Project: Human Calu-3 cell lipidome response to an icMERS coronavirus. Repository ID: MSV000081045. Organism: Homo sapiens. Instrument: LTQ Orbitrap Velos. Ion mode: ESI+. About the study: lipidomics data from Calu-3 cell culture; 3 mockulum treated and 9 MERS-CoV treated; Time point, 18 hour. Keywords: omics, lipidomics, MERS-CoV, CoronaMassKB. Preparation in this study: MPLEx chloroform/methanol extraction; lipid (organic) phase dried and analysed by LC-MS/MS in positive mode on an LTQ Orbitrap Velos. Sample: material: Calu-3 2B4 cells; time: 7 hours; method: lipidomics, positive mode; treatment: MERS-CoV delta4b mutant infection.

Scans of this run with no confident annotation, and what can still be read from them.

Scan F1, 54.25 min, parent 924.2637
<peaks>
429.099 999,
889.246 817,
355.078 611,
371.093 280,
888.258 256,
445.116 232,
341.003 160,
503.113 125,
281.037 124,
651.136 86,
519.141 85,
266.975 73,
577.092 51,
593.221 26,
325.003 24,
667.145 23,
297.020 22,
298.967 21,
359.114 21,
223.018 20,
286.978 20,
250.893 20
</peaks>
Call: Reads as siloxane background ion. A better scan would help confirm this.

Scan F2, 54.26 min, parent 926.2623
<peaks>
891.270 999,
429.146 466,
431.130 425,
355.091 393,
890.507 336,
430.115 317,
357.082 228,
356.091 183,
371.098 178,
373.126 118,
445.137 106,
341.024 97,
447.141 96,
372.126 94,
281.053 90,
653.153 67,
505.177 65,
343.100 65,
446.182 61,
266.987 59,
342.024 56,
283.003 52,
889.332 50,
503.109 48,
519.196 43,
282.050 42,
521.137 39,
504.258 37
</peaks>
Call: Reads as siloxane background ion. A better scan would help confirm this.

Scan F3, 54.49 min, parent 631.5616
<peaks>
341.304 999 <C21H41O3+>,
631.564 878 <C41H75O4+ (precursor)>,
95.085 505 <C7H11+>,
109.101 357 <C8H13+>,
123.116 216 <C9H15+>,
97.101 181 <C7H13+>,
121.101 134 <C9H13+>,
161.132 131 <C12H17+>,
395.314 117 <C24H43O4+>,
273.257 114 <C20H33+>,
267.267 107 <C18H35O+>,
137.132 106 <C10H17+>,
111.116 100 <C8H15+>,
135.116 97 <C10H15+>,
107.085 87 <C8H11+>,
133.101 86 <C10H13+>,
97.064 81 <C6H9O+>,
93.069 70 <C7H9+>,
175.147 69 <C13H19+>,
147.116 57 <C11H15+>,
151.148 50 <C11H19+>,
191.179 46 <C14H23+>,
119.085 45 <C9H11+>,
285.277 34,
105.069 33,
149.132 30,
207.210 30,
249.257 29
</peaks>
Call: Likely formula C41H76O5 ([M+H-H2O]+, ion C41H75O4+). Class: Glycerolipids.

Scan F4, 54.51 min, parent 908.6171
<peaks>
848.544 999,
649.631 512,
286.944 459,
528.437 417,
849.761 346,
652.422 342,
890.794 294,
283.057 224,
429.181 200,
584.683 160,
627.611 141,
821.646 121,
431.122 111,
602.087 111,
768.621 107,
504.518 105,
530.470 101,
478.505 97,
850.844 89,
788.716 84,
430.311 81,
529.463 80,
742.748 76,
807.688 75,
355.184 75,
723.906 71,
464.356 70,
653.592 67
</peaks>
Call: Ion formula probably C47H91NO13P+.

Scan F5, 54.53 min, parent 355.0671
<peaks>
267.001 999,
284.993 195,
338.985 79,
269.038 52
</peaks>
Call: Reads as siloxane background ion. A better scan would help confirm this.

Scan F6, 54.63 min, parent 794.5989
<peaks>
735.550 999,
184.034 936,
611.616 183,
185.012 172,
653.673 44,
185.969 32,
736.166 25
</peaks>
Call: Ion formula probably C46H85NO7P+. A better scan would help confirm this.

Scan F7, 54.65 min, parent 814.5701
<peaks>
631.503 999,
146.981 775 <C2H5NaO4P+>,
755.496 664 <C43H73NaO7P+ loss of C3H9N>,
184.073 305,
609.521 199,
207.998 188 <C3H8NNaO6P+>,
629.547 139,
673.513 108,
120.966 97,
164.008 79 <C2H8NNaO4P+>,
651.531 59,
95.085 44 <C7H11+>,
607.555 39,
632.511 38,
185.076 36,
109.101 30,
401.241 28,
121.101 28,
756.501 26,
341.304 26,
209.001 25,
395.156 24,
93.069 23,
606.552 22,
716.467 22,
186.077 22,
210.002 21,
107.085 21
</peaks>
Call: Likely the lipid PC O-38:6 (C46H82NO7P, [M+Na]+).

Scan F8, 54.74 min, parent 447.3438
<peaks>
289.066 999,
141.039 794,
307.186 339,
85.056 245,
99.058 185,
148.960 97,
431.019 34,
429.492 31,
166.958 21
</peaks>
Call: Ion formula probably C28H47O4+. Some main peaks are unassigned, so the spectrum may be mixed.
